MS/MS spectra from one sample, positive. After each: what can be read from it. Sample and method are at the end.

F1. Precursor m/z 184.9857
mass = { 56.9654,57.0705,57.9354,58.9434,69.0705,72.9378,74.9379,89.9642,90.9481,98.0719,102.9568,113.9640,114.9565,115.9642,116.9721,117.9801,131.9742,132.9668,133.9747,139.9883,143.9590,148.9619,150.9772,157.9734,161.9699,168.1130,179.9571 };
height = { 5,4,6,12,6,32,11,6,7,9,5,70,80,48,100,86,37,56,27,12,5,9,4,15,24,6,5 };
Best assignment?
Likely inorganic or metal-containing ion. tR 867 s.

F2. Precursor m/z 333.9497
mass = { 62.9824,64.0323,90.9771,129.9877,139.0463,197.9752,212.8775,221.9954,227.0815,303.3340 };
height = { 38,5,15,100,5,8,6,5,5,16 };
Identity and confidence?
Likely inorganic or metal-containing ion. tR 796 s.

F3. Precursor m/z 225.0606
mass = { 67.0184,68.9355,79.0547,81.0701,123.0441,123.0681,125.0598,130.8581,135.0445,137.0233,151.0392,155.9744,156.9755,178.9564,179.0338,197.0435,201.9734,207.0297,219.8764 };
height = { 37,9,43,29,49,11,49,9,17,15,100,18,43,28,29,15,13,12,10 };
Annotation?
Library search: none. Formula: undetermined. tR 863 s.

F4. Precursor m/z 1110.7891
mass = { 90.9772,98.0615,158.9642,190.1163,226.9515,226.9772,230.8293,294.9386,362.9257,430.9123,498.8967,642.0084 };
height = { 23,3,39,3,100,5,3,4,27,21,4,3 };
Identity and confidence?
Reads as salt cluster ion (C16H12O28F6Na15+). tR 799 s.

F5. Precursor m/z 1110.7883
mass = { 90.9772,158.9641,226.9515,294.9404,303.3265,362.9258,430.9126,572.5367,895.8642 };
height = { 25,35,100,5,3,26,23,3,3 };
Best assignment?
Reads as salt cluster ion (C16H12O28F6Na15+). tR 826 s.

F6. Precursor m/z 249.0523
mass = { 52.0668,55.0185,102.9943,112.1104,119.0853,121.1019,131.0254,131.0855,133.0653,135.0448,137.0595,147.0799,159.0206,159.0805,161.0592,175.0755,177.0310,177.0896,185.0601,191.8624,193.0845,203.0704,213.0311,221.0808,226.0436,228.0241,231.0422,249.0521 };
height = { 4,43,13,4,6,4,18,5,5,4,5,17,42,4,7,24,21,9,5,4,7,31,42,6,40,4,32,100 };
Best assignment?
Tentatively 3-[bis(2-carboxyethyl)phosphoryl]propanoic acid, O=C(O)CCP(=O)(CCC(=O)O)CCC(=O)O or a related isomer (C9H15O7P, [M+H-H2O]+). tR 954 s.
Structure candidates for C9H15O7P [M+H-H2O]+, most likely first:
3-[bis(2-carboxyethyl)phosphoryl]propanoic acid, O=C(O)CCP(=O)(CCC(=O)O)CCC(=O)O 32%
not listed 68%
Peaks:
55.0185: C3H3O+
119.0853: C9H11+
133.0653: C9H9O+
135.0448: C8H7O2+
137.0595: C8H9O2+
159.0206: C6H8O3P+ (loss of C3H6O3)
177.0310: C6H10O4P+ (loss of C3H4O2)
213.0311: C9H10O4P+ (loss of 2 H2O)
231.0422: C9H12O5P+ (loss of H2O)
249.0521: C9H14O6P+ (precursor)

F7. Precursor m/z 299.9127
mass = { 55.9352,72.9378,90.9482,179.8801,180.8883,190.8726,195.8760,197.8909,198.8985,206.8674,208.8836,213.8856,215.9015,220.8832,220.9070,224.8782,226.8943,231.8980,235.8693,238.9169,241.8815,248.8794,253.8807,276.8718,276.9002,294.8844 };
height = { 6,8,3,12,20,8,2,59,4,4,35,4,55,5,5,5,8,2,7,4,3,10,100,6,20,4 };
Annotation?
Likely inorganic or metal-containing ion. tR 840 s.

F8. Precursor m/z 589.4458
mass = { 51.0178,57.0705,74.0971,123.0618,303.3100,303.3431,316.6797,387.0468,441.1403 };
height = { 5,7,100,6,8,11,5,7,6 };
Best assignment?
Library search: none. Formula: undetermined. By mass alone: 74.0971 C4H12N+, 57.0705 C4H9+. tR 828 s.

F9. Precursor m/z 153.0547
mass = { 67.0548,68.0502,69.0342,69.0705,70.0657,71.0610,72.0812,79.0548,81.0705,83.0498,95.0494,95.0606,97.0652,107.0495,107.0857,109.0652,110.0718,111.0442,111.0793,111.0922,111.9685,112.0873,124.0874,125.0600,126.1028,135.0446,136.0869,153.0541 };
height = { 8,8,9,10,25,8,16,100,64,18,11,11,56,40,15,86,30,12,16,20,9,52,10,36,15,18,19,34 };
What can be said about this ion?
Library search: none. Formula: undetermined. Losses from the precursor: CO to 125.0600, CO2 to 109.0652, CH2O2 to 107.0495, C2H2O3 to 79.0548. By mass alone: 125.0600 C7H9O2+, 111.0442 C6H7O2+, 109.0652 C7H9O+, 107.0495 C7H7O+, 97.0652 C6H9O+, 95.0606 C5H7N2+, 95.0494 C6H7O+, 83.0498 C5H7O+, 81.0705 C6H9+, 79.0548 C6H7+, 71.0610 C3H7N2+, 69.0705 C5H9+, 67.0548 C5H7+. tR 853 s.

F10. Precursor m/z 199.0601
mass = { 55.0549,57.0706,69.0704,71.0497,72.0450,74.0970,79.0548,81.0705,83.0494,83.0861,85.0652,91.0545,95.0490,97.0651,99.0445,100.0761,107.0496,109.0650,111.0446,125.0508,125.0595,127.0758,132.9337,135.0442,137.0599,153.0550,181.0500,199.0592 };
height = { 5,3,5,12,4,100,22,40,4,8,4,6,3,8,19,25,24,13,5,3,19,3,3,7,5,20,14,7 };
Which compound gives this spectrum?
Composition C9H11O5+; not identified further. tR 901 s.
Peaks:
55.0549: C4H7+
69.0704: C5H9+
71.0497: C4H7O+
79.0548: C6H7+
81.0705: C6H9+
83.0494: C5H7O+
83.0861: C6H11+
91.0545: C7H7+
97.0651: C6H9O+
99.0445: C5H7O2+
107.0496: C7H7O+ (loss of C2H4O4)
109.0650: C7H9O+ (loss of C2H2O4)
111.0446: C6H7O2+ (loss of C3H4O3)
125.0595: C7H9O2+ (loss of C2H2O3)
135.0442: C8H7O2+ (loss of CH2O2 + H2O)
137.0599: C8H9O2+ (loss of CH2O3)
153.0550: C8H9O3+ (loss of CH2O2)
181.0500: C9H9O4+ (loss of H2O)
199.0592: C9H11O5+ (precursor)

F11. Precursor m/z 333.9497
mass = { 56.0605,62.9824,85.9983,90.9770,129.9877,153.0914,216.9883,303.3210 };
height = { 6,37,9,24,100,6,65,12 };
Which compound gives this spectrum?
Likely inorganic or metal-containing ion. tR 832 s.

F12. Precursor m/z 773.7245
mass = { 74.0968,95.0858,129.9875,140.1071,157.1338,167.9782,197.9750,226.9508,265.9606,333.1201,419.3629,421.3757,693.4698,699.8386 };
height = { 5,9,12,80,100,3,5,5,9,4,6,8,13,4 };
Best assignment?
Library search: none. Formula: undetermined. By mass alone: 157.1338 C8H17N2O+, 140.1071 C8H14NO+, 95.0858 C7H11+, 74.0968 C4H12N+. tR 828 s.

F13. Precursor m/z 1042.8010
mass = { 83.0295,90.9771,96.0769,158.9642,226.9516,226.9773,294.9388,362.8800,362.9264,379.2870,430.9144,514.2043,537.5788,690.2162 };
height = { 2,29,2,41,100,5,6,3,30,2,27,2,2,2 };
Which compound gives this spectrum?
Reads as salt cluster ion (C15H11O26F6Na14+). tR 836 s.

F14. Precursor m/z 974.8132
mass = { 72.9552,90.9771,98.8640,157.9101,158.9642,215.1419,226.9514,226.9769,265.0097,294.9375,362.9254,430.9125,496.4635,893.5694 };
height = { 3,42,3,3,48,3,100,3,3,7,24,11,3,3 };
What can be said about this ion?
Reads as salt cluster ion (C14H10O24F6Na13+). tR 782 s.

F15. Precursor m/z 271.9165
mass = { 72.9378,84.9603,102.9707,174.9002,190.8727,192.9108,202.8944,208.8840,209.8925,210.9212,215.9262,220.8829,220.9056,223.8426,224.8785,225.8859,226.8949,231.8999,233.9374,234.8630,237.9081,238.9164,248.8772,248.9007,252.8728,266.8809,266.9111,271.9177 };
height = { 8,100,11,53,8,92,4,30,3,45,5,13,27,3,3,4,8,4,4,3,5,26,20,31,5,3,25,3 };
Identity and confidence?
Likely inorganic or metal-containing ion. tR 840 s.

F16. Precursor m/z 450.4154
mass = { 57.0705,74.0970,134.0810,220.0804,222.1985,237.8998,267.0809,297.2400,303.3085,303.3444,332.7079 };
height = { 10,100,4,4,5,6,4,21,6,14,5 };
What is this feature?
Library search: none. Formula: undetermined. By mass alone: 74.0970 C4H12N+, 57.0705 C4H9+. tR 831 s.

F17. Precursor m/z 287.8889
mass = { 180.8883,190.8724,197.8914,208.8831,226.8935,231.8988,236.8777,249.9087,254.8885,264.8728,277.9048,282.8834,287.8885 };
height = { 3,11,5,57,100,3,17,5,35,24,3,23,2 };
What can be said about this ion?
Likely inorganic or metal-containing ion. tR 840 s.

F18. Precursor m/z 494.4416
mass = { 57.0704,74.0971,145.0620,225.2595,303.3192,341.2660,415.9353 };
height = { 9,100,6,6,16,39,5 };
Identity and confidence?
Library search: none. Formula: undetermined. By mass alone: 74.0971 C4H12N+, 57.0704 C4H9+. tR 831 s.

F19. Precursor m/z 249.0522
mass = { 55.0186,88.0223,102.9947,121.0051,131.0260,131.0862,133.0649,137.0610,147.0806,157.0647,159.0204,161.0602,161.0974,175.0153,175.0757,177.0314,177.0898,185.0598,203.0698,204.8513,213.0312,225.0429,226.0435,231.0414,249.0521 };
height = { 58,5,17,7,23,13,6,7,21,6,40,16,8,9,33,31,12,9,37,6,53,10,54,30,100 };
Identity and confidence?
Tentatively 3-[bis(2-carboxyethyl)phosphoryl]propanoic acid, O=C(O)CCP(=O)(CCC(=O)O)CCC(=O)O or a related isomer (C9H15O7P, [M+H-H2O]+). tR 917 s.
Structure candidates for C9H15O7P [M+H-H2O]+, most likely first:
3-[bis(2-carboxyethyl)phosphoryl]propanoic acid, O=C(O)CCP(=O)(CCC(=O)O)CCC(=O)O 32%
not listed 68%
Peaks:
55.0186: C3H3O+
121.0051: C3H6O3P+
133.0649: C9H9O+
137.0610: C8H9O2+
159.0204: C6H8O3P+ (loss of C3H6O3)
175.0153: C6H8O4P+ (loss of C3H6O2)
177.0314: C6H10O4P+ (loss of C3H4O2)
213.0312: C9H10O4P+ (loss of 2 H2O)
231.0414: C9H12O5P+ (loss of H2O)
249.0521: C9H14O6P+ (precursor)

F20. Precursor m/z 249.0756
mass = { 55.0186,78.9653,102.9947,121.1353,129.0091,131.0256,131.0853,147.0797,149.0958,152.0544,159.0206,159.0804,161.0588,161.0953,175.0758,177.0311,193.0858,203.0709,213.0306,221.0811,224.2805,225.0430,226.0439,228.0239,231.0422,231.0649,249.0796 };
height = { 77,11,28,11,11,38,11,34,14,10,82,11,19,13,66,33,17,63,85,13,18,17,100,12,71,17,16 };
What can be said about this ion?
Tentative composition C13H13O5+. Much of the strong signal is not assigned to this ion. tR 931 s.

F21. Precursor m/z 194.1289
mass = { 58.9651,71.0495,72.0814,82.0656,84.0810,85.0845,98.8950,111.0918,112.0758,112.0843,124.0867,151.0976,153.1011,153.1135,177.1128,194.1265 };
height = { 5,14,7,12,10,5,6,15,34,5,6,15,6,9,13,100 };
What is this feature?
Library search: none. Formula: undetermined. By mass alone: 153.1135 C7H13N4+, 112.0758 C6H10NO+, 111.0918 C6H11N2+, 84.0810 C5H10N+, 82.0656 C5H8N+, 72.0814 C4H10N+, 71.0495 C4H7O+. Possible markers: 84.0810 (lysine or pipecolate immonium). tR 847 s.

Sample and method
MS platform: Q Exactive
Sample: method: LC-MS/MS positive mode, Q Exactive; run type: blank
Study: LC-MS/MS based (pos mode) non-targeted Metabolomics from PPL solid-extracted DOM from EXPORTS ReRun
